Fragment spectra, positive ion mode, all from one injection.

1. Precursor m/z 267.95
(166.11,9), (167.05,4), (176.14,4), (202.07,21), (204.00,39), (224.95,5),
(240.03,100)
Likely inorganic or metal-containing ion. This scan alone may not settle the call. (p = 0.78). Eluted at 3.5 min. Energy setting: 35.

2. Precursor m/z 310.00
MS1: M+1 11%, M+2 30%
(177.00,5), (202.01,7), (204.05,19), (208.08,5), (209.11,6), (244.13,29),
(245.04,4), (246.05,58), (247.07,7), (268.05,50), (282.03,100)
Likely inorganic or metal-containing ion. This scan alone may not settle the call. (p = 0.78). Eluted at 3.5 min. Energy setting: 35.

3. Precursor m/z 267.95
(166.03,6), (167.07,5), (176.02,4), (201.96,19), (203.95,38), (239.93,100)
Likely inorganic or metal-containing ion. (p = 0.80). Eluted at 3.6 min. Energy setting: 35.

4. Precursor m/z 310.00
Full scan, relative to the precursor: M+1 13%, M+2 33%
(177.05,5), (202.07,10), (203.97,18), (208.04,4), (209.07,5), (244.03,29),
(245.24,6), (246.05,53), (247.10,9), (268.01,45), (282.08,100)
Likely inorganic or metal-containing ion. This scan alone may not settle the call. (p = 0.78). Eluted at 3.6 min. Energy setting: 35.

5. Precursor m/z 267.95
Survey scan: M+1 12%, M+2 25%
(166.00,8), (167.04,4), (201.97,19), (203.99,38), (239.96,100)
Likely inorganic or metal-containing ion. This scan alone may not settle the call. (p = 0.78). Eluted at 3.6 min. Energy setting: 35.

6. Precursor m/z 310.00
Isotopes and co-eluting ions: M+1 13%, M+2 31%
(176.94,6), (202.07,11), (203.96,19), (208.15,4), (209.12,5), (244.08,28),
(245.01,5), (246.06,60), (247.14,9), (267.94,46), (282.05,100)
Likely inorganic or metal-containing ion. This scan alone may not settle the call. (p = 0.78). Eluted at 3.6 min. Energy setting: 35.

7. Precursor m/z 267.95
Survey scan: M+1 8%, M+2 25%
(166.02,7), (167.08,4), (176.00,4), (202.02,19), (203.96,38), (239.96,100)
Likely inorganic or metal-containing ion. This scan alone may not settle the call. (p = 0.78). Eluted at 3.6 min. Energy setting: 35.

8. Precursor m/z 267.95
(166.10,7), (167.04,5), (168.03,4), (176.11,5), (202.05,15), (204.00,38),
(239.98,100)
Likely inorganic or metal-containing ion. This scan alone may not settle the call. (p = 0.78). Eluted at 3.6 min. Energy setting: 35.

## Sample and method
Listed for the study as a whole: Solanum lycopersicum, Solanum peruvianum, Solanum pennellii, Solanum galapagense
Mass spectrometer: LTQ-FT (Thermo Fisher Scientific)
Run details: tissue: fruit; organism: Solanum pimpinellifolium; cultivar: LA1589
Study: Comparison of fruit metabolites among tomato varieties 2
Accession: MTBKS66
